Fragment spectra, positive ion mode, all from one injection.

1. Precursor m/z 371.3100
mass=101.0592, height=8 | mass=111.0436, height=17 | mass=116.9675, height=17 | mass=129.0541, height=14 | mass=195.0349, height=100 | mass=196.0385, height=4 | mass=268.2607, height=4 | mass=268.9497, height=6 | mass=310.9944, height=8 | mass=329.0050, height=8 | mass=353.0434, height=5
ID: Fragments with one fitting formula: 129.0541 C6H9O3+, 111.0436 C6H7O2+, 101.0592 C5H9O2+. Formula: undetermined. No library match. RT 4.6 min.

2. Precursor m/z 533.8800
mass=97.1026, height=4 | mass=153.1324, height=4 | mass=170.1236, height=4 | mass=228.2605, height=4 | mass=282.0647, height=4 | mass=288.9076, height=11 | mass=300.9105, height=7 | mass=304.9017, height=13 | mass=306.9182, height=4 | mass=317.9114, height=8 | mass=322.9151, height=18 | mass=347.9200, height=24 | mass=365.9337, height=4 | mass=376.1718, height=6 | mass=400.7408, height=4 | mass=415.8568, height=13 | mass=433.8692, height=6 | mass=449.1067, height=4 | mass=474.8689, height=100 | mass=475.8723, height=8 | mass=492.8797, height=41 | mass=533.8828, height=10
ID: Reads as inorganic or metal-containing ion. Confidence 0.80. RT 4.7 min.

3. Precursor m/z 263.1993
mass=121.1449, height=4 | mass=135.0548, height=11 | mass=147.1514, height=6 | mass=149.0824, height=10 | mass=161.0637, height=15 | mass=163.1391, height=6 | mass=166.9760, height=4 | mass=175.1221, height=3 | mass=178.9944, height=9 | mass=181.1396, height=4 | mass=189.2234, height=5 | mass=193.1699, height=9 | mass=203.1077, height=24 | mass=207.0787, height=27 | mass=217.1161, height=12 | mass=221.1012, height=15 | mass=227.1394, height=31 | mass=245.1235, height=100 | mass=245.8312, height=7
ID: Ion formula C17H27O2+; adduct and structure open. This scan alone may not settle the call. Much of the strong signal is not assigned to this ion. RT 5.1 min.

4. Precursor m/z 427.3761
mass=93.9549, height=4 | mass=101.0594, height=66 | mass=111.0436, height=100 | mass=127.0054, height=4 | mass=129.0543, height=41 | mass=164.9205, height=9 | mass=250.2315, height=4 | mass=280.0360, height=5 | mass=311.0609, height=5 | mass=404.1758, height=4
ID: Likely formula C26H50O4 ([M+H]+, ion C26H51O4+). Likely class: Fatty Acyls. Confidence 0.98. RT 5.1 min.
Peak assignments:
- 101.0594: C5H9O2+
- 111.0436: C6H7O2+
- 129.0543: C6H9O3+
Structure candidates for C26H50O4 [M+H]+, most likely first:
- bis(8-methylnonyl) hexanedioate, CC(C)CCCCCCCOC(=O)CCCCC(=O)OCCCCCCCC(C)C: 0.21
- didecyl hexanedioate, CCCCCCCCCCOC(=O)CCCCC(=O)OCCCCCCCCCC: 0.08
- bis(5-methyl-2-propan-2-ylhexyl) hexanedioate, CC(C)CCC(COC(=O)CCCCC(=O)OCC(CCC(C)C)C(C)C)C(C)C: 0.03
- other: 0.68

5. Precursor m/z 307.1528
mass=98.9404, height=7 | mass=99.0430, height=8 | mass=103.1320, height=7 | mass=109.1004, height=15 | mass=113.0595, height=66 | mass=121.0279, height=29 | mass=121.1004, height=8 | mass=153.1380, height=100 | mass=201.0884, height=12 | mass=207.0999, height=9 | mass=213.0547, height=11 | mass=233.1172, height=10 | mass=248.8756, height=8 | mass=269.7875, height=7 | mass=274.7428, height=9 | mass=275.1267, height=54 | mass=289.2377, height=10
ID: Ion formula probably C17H23O5+. Confidence 0.76. RT 5.5 min.
Peak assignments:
- 99.0430: C5H7O2+
- 109.1004: C8H13+
- 113.0595: C6H9O2+
- 121.0279: C7H5O2+
- 121.1004: C9H13+
- 207.0999: C12H15O3+
- 233.1172: C14H17O3+ (loss of C3H6O2)
- 275.1267: C16H19O4+ (loss of CH4O)
Structure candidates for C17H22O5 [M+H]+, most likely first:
- butyl 2-(4-methoxy-2-methylidenebutanoyl)oxybenzoate, C=C(CCOC)C(=O)Oc1ccccc1C(=O)OCCCC: 0.10
- COC(=O)CCc1c(OC)cc2c(c1OC)C=CC(C)(C)O2: 0.05
- other: 0.85

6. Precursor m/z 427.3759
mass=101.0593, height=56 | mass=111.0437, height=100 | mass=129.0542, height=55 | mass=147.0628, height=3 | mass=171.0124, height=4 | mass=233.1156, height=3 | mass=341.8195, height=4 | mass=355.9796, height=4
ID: Likely formula C26H50O4 ([M+H]+, ion C26H51O4+). Likely class: Fatty Acyls. Confidence 0.99. RT 6.2 min.
Peak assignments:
- 101.0593: C5H9O2+
- 111.0437: C6H7O2+
- 129.0542: C6H9O3+
Structure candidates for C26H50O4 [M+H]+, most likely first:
- bis(8-methylnonyl) hexanedioate, CC(C)CCCCCCCOC(=O)CCCCC(=O)OCCCCCCCC(C)C: 0.21
- didecyl hexanedioate, CCCCCCCCCCOC(=O)CCCCC(=O)OCCCCCCCCCC: 0.08
- bis(5-methyl-2-propan-2-ylhexyl) hexanedioate, CC(C)CCC(COC(=O)CCCCC(=O)OCC(CCC(C)C)C(C)C)C(C)C: 0.03
- other: 0.68

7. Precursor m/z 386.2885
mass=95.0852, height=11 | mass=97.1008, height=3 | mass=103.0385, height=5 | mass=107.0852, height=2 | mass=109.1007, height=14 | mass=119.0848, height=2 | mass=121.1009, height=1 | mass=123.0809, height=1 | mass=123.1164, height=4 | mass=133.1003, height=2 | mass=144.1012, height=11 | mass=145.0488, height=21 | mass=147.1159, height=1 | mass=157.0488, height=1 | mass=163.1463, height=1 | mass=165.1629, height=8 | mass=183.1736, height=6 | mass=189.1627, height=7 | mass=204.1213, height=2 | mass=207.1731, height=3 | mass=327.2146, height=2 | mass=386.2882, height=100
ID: Probably CAR 14:1;O, C21H39NO5, as [M+H]+. Confidence 0.83. RT 6.3 min.
Peak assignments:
- 95.0852: C7H11+
- 97.1008: C7H13+
- 103.0385: C4H7O3+
- 107.0852: C8H11+
- 109.1007: C8H13+
- 119.0848: C9H11+
- 121.1009: C9H13+
- 123.0809: C8H11O+
- 123.1164: C9H15+
- 133.1003: C10H13+
- 144.1012: C7H14NO2+
- 145.0488: C6H9O4+
- 147.1159: C11H15+
- 157.0488: C7H9O4+
- 165.1629: C12H21+
- 183.1736: C12H23O+
- 189.1627: C14H21+
- 204.1213: C9H18NO4+
- 207.1731: C14H23O+
- 327.2146: C18H31O5+ (loss of C3H9N)
- 386.2882: C21H40NO5+ precursor

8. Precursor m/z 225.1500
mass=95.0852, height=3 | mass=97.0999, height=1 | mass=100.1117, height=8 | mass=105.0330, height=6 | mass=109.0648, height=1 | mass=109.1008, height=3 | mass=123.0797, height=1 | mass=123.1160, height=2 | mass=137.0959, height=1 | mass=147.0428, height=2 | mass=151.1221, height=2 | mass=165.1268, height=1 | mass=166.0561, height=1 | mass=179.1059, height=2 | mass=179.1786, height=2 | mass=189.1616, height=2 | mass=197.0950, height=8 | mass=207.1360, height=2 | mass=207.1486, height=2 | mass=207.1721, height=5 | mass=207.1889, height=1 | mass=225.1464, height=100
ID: Fragments with one fitting formula: 137.0959 C9H13O+, 109.1008 C8H13+, 109.0648 C7H9O+, 95.0852 C7H11+. Formula: undetermined. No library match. RT 6.8 min.

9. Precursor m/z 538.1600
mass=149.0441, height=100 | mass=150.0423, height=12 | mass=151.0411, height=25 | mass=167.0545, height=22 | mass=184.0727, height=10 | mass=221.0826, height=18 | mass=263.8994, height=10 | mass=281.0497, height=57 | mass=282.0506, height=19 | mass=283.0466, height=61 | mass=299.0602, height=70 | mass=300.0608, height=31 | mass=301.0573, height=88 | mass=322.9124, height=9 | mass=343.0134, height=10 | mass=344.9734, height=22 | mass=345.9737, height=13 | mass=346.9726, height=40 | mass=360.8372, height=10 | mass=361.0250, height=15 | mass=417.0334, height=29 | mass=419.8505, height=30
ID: Fragments with one fitting formula: 149.0441 C5H9O5+. Formula: undetermined. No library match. RT 7.1 min.

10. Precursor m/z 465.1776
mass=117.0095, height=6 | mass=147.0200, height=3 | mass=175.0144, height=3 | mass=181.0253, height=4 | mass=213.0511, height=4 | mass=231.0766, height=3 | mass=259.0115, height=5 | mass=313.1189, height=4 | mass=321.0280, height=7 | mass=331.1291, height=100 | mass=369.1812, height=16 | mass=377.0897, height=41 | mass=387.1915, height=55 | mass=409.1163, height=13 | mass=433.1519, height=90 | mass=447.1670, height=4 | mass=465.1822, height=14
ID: Precursor loses CH4O to 433.1519, C4H8 to 409.1163. Candidate ion formulas, none certain: C20H35O8P2+ (98% of fragment height). Top candidate: [M+H]+ of C20H34O8P2. If C20H35O8P2+: peaks explained: 447.1670 C20H33O7P2+, 433.1519 C19H31O7P2+, 409.1163 C16H27O8P2+, 377.0897 C15H23O7P2+, 369.1812 C19H30O5P+, 321.0280 C11H15O7P2+, 313.1189 C15H22O5P+, 259.0115 C6H13O7P2+, 181.0253 C5H10O5P+. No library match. RT 7.2 min.

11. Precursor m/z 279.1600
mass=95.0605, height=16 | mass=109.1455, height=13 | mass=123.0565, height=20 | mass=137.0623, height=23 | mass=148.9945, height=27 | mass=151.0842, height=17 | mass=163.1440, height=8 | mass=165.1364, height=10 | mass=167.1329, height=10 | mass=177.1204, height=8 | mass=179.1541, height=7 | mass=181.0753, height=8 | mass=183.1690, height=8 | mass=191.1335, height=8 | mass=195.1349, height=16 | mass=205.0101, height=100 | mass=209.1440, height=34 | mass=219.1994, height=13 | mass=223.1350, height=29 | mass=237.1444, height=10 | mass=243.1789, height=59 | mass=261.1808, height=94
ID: Fragments with one fitting formula: 95.0605 C5H7N2+. Formula: undetermined. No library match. RT 7.4 min.

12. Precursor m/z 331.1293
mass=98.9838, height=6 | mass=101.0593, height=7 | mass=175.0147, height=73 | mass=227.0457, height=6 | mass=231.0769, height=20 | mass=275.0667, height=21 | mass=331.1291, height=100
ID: Ion formula probably C15H24O6P+. Confidence 0.50. RT 8.1 min.
Peak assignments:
- 98.9838: H4O4P+
- 101.0593: C5H9O2+
- 175.0147: C6H8O4P+
- 227.0457: C10H12O4P+
- 231.0769: C10H16O4P+
- 275.0667: C11H16O6P+ (loss of C4H8)
- 331.1291: C15H24O6P+ precursor
Structure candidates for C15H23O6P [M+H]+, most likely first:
- CCCCOP(=O)(OCC1(CO)COC1)Oc1ccccc1 (in silico): 0.15
- other: 0.85

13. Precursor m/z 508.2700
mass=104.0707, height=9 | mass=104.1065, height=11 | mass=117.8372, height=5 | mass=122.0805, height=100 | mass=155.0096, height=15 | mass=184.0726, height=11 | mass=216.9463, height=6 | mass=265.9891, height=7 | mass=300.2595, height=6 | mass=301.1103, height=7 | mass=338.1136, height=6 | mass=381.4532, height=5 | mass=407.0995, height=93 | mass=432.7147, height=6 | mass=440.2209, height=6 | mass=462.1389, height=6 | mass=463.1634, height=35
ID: Fragments with one fitting formula: 122.0805 C4H12NO3+, 104.1065 C5H14NO+, 104.0707 C4H10NO2+. Formula: undetermined. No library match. RT 8.1 min.

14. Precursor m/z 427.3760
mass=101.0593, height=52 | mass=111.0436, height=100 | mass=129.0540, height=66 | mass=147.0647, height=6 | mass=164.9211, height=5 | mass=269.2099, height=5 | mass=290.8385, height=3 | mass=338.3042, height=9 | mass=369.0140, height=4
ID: Likely formula C26H50O4 ([M+H]+, ion C26H51O4+). Likely class: Fatty Acyls. Confidence 0.99. RT 8.3 min.
Peak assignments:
- 101.0593: C5H9O2+
- 111.0436: C6H7O2+
- 129.0540: C6H9O3+
- 147.0647: C6H11O4+
- 269.2099: C16H29O3+
Structure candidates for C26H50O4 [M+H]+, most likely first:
- bis(8-methylnonyl) hexanedioate, CC(C)CCCCCCCOC(=O)CCCCC(=O)OCCCCCCCC(C)C: 0.21
- didecyl hexanedioate, CCCCCCCCCCOC(=O)CCCCC(=O)OCCCCCCCCCC: 0.08
- bis(5-methyl-2-propan-2-ylhexyl) hexanedioate, CC(C)CCC(COC(=O)CCCCC(=O)OCC(CCC(C)C)C(C)C)C(C)C: 0.03
- other: 0.68

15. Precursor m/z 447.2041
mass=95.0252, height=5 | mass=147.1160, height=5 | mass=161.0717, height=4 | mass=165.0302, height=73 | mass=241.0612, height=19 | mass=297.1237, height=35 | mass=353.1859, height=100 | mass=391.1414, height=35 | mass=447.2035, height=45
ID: Precursor loses C4H8 to 391.1414. Fragments with one fitting formula: 147.1160 C11H15+. Candidate ion formulas, none certain: C21H37O6P2+ (100% of fragment height). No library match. RT 8.6 min.

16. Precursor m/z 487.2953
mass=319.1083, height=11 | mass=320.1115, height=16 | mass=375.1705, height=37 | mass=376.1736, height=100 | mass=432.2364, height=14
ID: Ion formula probably C29H44O4P+. Much of the strong signal is not assigned to this ion. RT 8.7 min.

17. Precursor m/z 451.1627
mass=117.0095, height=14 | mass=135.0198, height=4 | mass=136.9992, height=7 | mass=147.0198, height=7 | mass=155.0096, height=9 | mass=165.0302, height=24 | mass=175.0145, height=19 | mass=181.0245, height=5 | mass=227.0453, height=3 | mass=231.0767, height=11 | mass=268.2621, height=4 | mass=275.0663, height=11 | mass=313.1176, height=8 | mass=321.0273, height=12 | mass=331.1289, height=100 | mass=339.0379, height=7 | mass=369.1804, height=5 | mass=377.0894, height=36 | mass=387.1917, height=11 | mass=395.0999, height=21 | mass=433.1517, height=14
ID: Precursor loses H2O to 433.1517, C4H8 to 395.0999. Candidate ion formulas, none certain: C19H33O8P2+ (97% of fragment height). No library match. RT 9.6 min.

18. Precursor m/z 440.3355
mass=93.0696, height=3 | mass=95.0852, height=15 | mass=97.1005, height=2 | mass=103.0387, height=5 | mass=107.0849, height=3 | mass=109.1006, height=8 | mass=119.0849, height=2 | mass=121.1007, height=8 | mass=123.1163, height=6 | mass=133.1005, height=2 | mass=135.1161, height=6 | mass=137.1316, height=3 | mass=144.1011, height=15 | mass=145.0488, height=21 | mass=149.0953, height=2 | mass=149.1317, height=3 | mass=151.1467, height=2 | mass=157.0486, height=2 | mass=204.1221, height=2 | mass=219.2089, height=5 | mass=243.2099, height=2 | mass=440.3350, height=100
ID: Likely formula C25H45NO5 ([M+H]+, ion C25H46NO5+). Confidence 0.87. RT 10.2 min.
Peak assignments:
- 93.0696: C7H9+
- 95.0852: C7H11+
- 97.1005: C7H13+
- 103.0387: C4H7O3+
- 107.0849: C8H11+
- 109.1006: C8H13+
- 119.0849: C9H11+
- 121.1007: C9H13+
- 123.1163: C9H15+
- 133.1005: C10H13+
- 135.1161: C10H15+
- 137.1316: C10H17+
- 144.1011: C7H14NO2+
- 145.0488: C6H9O4+
- 149.0953: C10H13O+
- 149.1317: C11H17+
- 151.1467: C11H19+
- 157.0486: C7H9O4+
- 204.1221: C9H18NO4+
- 440.3350: C25H46NO5+ precursor
Structure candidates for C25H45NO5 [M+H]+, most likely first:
- CCCCCC=CCC=CCCCCCC(O)CC(=O)OC(CCC(=O)[O-])[N+](C)(C)C (in silico): 0.17
- other: 0.83

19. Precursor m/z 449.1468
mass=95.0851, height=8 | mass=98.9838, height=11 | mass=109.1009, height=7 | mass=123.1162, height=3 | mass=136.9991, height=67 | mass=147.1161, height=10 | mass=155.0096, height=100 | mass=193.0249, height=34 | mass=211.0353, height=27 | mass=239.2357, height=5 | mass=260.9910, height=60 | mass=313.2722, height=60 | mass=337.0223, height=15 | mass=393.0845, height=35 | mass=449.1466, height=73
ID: Precursor loses C4H8 to 393.0845. Fragments with one fitting formula: 147.1161 C11H15+, 109.1009 C8H13+, 95.0851 C7H11+. Formula: undetermined. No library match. RT 10.7 min.

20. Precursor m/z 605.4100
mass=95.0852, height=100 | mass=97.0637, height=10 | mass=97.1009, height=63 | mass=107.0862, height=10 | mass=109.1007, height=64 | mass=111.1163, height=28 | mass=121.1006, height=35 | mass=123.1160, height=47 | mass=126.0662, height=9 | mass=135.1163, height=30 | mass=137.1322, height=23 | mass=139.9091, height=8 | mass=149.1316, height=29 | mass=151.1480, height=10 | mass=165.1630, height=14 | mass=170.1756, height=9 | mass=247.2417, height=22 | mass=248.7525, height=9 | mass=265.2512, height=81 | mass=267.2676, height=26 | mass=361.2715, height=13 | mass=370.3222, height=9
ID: Fragments with one fitting formula: 165.1630 C12H21+, 151.1480 C11H19+, 149.1316 C11H17+, 137.1322 C10H17+, 135.1163 C10H15+, 123.1160 C9H15+, 121.1006 C9H13+, 111.1163 C8H15+, 109.1007 C8H13+, 97.1009 C7H13+, 95.0852 C7H11+. Candidate ion formulas, none certain: C32H58N2NaO7+ (88% of fragment height); C34H57N2O7+ (88% of fragment height). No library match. RT 10.9 min.

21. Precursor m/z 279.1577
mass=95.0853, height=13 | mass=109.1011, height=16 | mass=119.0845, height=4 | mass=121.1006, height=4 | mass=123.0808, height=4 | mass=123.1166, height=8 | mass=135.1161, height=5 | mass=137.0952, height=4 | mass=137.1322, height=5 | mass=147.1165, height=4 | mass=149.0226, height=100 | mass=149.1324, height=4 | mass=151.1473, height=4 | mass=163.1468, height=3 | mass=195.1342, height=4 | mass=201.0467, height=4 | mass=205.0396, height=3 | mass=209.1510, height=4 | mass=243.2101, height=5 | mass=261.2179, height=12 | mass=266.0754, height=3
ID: Likely formula C16H22O4 ([M+H]+, ion C16H23O4+). Likely class: Benzene and substituted derivatives. Confidence 0.92. RT 11.0 min.
Peak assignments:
- 95.0853: C7H11+
- 109.1011: C8H13+
- 119.0845: C9H11+
- 121.1006: C9H13+
- 123.0808: C8H11O+
- 123.1166: C9H15+
- 135.1161: C10H15+
- 137.0952: C9H13O+
- 137.1322: C10H17+
- 149.0226: C8H5O3+
- 149.1324: C11H17+
- 151.1473: C11H19+
Structure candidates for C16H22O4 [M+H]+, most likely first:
- Dibutyl phthalate, CCCCOC(=O)c1ccccc1C(=O)OCCCC: 0.30
- Diisobutyl phthalate, CC(C)COC(=O)c1ccccc1C(=O)OCC(C)C: 0.07
- MEHP, CCCCC(CC)COC(=O)c1ccccc1C(=O)O: 0.05
- other: 0.58

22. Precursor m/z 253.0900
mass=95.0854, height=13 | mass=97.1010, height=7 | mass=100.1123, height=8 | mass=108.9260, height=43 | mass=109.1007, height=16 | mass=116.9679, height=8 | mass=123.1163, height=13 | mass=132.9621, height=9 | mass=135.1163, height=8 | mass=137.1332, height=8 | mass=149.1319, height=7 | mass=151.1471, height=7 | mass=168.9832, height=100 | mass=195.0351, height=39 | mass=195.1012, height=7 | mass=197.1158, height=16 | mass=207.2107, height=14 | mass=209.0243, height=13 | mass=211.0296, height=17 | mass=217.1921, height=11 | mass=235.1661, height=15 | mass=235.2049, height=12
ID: Fragments with one fitting formula: 149.1319 C11H17+, 135.1163 C10H15+, 123.1163 C9H15+, 109.1007 C8H13+, 97.1010 C7H13+, 95.0854 C7H11+. Formula: undetermined. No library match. RT 11.0 min.

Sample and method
Species: Mus musculus
MS platform: LTQ Orbitrap Velos
Preparation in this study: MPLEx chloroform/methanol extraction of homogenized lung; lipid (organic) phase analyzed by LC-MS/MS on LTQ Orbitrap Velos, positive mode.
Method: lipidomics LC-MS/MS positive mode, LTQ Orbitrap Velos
Material: lung
Time: 7 days
Data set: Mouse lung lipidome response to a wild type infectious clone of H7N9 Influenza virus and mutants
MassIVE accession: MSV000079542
